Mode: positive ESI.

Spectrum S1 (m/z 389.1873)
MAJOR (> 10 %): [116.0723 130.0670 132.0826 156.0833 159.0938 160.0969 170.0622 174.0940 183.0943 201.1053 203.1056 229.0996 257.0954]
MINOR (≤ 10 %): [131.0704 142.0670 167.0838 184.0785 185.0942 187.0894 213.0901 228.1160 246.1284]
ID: Likely NC(Cc1c[nH]c2ccccc12)C(=O)NC(CO)C(=O)N1CCCC1C(=O)O or a close isomer (C19H24N4O5, [M+H]+). Likely class: Carboxylic acids and derivatives. Estimated probability 0.78. Observed at 181 s.
Assigned peaks: 246.1284 C18H16N+; 228.1160 C13H14N3O+; 201.1053 C12H13N2O+; 187.0894 C11H11N2O+; 185.0942 C8H13N2O3+; 184.0785 C12H10NO+; 183.0943 C12H11N2+; 174.0940 C11H12NO+; 170.0622 C11H8NO+; 167.0838 C8H11N2O2+; 159.0938 C10H11N2+; 142.0670 C10H8N+; 132.0826 C9H10N+; 130.0670 C9H8N+; 116.0723 C5H10NO2+
Structure candidates for C19H24N4O5 [M+H]+, most likely first: NC(Cc1c[nH]c2ccccc12)C(=O)NC(CO)C(=O)N1CCCC1C(=O)O: 0.78; something else: 0.22

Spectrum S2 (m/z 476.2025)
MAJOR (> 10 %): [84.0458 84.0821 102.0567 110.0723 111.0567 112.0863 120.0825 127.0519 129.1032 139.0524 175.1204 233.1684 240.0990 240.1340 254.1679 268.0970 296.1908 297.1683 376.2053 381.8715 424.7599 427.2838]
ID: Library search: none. Formula: undetermined. By mass alone: 111.0567 C5H7N2O+, 102.0567 C4H8NO2+, 84.0821 C5H10N+, 84.0458 C4H6NO+. Possible markers: 84.0821 (lysine or pipecolate immonium), 84.0458 (glutamate or glutamine fragment). Observed at 184 s.

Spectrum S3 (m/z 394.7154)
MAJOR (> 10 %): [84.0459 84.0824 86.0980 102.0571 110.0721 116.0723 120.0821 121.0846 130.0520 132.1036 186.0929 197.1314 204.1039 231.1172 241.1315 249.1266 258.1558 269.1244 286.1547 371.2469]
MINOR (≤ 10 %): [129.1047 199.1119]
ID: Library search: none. Formula: undetermined. By mass alone: 116.0723 C5H10NO2+, 102.0571 C4H8NO2+, 86.0980 C5H12N+, 84.0824 C5H10N+, 84.0459 C4H6NO+. Possible markers: 84.0459 (glutamate or glutamine fragment). Observed at 190 s.

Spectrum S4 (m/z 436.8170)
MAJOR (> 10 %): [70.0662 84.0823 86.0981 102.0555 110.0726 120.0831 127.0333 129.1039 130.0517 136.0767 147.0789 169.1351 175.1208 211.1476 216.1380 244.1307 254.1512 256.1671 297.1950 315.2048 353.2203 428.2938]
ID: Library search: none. Formula: undetermined. By mass alone: 102.0555 C4H8NO2+, 86.0981 C5H12N+, 84.0823 C5H10N+, 70.0662 C4H8N+. Possible markers: 84.0823 (lysine or pipecolate immonium), 70.0662 (proline immonium). Observed at 193 s.

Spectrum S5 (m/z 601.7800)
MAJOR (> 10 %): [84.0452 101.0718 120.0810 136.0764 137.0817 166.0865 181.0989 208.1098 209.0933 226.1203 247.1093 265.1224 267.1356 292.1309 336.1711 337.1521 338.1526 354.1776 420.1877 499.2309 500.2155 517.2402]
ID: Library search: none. Formula: undetermined. By mass alone: 101.0718 C4H9N2O+, 84.0452 C4H6NO+. Observed at 214 s.

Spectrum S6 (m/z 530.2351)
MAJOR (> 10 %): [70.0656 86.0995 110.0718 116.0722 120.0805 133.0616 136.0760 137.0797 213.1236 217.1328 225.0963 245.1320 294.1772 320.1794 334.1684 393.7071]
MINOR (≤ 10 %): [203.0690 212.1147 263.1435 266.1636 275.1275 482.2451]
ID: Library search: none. Formula: undetermined. By mass alone: 116.0722 C5H10NO2+, 70.0656 C4H8N+. Observed at 217 s.

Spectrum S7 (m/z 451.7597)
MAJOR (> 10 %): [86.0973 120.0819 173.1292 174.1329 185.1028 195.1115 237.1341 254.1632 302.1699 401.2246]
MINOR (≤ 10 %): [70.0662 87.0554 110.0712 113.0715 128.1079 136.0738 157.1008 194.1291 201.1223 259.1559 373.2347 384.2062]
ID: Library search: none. Formula: undetermined. By mass alone: 87.0554 C3H7N2O+, 86.0973 C5H12N+, 70.0662 C4H8N+. Possible markers: 86.0973 (leucine or isoleucine immonium). Observed at 225 s.

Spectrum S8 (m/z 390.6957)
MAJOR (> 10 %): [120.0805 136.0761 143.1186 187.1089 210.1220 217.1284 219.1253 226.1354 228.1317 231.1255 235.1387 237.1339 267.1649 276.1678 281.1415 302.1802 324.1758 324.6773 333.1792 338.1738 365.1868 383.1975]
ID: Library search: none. Formula: undetermined. Observed at 227 s.

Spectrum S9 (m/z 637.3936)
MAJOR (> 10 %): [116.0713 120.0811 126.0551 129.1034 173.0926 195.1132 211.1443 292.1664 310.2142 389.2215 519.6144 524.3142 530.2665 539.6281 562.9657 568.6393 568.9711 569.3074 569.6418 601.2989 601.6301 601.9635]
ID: The ion is C31H53N6O8+. A better scan would help confirm this. Much of the strong signal is not assigned to this ion. Observed at 227 s.

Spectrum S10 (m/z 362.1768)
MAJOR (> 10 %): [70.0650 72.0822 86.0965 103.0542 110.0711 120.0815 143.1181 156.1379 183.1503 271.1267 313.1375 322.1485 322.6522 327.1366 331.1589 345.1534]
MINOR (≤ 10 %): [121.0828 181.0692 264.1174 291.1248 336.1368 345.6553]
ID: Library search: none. Ranked ion formulas (unconfirmed): C15H28N3O5S+, score 0.36. Neutral losses: H2O + NH3 to 327.1366. By mass alone: 86.0965 C5H12N+, 72.0822 C4H10N+, 70.0650 C4H8N+. Possible markers: 86.0965 (leucine or isoleucine immonium), 70.0650 (proline immonium). Observed at 232 s.

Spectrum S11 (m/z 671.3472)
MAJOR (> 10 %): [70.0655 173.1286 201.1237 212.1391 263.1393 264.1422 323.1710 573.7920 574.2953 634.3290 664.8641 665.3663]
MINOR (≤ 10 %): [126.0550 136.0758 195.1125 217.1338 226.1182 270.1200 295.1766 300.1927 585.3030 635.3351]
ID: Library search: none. Formula: undetermined. By mass alone: 70.0655 C4H8N+. Observed at 237 s.

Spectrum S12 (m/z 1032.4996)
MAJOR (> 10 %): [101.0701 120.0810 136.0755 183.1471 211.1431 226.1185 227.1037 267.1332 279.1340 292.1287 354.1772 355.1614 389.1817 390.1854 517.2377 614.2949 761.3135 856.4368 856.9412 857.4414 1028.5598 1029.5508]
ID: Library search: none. Formula: undetermined. By mass alone: 101.0701 C4H9N2O+. Observed at 251 s.

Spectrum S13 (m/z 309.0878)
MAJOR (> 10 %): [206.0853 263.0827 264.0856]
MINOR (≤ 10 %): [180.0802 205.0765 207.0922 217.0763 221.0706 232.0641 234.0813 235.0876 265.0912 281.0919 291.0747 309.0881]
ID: Likely Flazin, O=C(O)c1cc2c([nH]c3ccccc32)c(-c2ccc(CO)o2)n1 (C17H12N2O4, [M+H]+). Likely class: Harmala alkaloids. Estimated probability 0.81. Observed at 257 s.
Assigned peaks: 309.0881 C17H13N2O4+ precursor; 281.0919 C16H13N2O3+ (CO lost); 263.0827 C16H11N2O2+ (CH2O2 lost); 235.0876 C15H11N2O+ (C2H2O3 lost); 207.0922 C14H11N2+; 205.0765 C14H9N2+; 180.0802 C13H10N+
Structure candidates for C17H12N2O4 [M+H]+, most likely first: Flazin, O=C(O)c1cc2c([nH]c3ccccc32)c(-c2ccc(CO)o2)n1: 0.81; something else: 0.19

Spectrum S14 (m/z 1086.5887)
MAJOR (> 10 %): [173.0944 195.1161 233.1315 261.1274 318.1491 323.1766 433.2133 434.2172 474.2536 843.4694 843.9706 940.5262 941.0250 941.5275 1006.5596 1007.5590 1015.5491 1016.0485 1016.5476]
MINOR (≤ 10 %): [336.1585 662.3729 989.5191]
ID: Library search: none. Formula: undetermined. Neutral losses: C6H10O4 to 940.5262. Observed at 259 s.

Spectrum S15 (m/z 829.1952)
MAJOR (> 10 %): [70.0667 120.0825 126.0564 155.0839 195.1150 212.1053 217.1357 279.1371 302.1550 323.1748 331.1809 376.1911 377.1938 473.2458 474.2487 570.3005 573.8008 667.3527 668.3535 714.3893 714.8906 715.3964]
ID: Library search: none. Formula: undetermined. By mass alone: 70.0667 C4H8N+. Possible markers: 70.0667 (proline immonium). Observed at 263 s.

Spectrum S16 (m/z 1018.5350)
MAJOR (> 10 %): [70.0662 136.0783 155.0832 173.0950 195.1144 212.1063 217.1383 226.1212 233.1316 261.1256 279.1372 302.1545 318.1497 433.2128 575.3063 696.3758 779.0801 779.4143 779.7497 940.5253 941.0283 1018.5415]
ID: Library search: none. Formula: undetermined. By mass alone: 70.0662 C4H8N+. Possible markers: 70.0662 (proline immonium). Observed at 268 s.

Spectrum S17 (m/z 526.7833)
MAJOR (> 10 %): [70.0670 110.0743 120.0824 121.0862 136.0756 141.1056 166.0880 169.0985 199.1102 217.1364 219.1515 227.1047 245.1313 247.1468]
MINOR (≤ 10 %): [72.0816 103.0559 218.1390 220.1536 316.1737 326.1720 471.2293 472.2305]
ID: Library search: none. Formula: undetermined. By mass alone: 72.0816 C4H10N+, 70.0670 C4H8N+. Observed at 277 s.

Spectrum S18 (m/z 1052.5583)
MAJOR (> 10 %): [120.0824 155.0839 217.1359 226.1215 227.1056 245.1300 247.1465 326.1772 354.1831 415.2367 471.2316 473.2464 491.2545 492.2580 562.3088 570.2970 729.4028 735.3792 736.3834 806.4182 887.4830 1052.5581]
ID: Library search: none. Formula: undetermined. Observed at 277 s.

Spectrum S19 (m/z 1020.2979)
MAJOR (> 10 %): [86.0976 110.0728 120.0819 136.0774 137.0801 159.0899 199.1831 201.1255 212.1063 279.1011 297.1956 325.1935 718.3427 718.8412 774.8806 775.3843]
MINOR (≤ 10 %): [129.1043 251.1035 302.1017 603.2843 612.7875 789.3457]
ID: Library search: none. Formula: undetermined. By mass alone: 129.1043 C6H13N2O+, 86.0976 C5H12N+. Possible markers: 86.0976 (leucine or isoleucine immonium). Observed at 297 s.

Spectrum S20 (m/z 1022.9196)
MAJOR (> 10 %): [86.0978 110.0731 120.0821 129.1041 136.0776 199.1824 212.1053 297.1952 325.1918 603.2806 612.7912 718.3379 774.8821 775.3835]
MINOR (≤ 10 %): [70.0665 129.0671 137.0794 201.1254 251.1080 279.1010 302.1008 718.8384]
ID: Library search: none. Formula: undetermined. By mass alone: 86.0978 C5H12N+, 70.0665 C4H8N+. Possible markers: 86.0978 (leucine or isoleucine immonium). Observed at 300 s.

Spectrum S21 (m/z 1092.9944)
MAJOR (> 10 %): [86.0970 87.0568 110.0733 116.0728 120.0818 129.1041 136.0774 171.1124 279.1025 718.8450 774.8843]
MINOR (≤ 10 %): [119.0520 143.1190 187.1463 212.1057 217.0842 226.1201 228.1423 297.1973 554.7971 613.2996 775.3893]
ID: Best ion formula, uncertain: C71H130NO6+. Estimated probability 0.61. Observed at 301 s.
Assigned peaks: 774.8843 C54H112N+; 279.1025 C18H15O3+

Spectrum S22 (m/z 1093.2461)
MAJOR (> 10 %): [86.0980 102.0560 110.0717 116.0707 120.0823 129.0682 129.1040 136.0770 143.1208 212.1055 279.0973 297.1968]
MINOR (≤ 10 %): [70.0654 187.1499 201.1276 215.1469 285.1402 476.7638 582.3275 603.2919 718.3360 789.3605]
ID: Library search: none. Formula: undetermined. By mass alone: 116.0707 C5H10NO2+, 102.0560 C4H8NO2+, 86.0980 C5H12N+, 70.0654 C4H8N+. Possible markers: 86.0980 (leucine or isoleucine immonium). Observed at 302 s.

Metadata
Sample origin: Homo sapiens
Instrument: maXis
Preparation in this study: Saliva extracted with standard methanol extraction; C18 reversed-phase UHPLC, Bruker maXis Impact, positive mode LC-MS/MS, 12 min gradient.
Sample metadata: material: saliva; extract: methanol; time: time point 8
Title: SEED - Saliva Metabolomics
Tags: SEED, Saliva
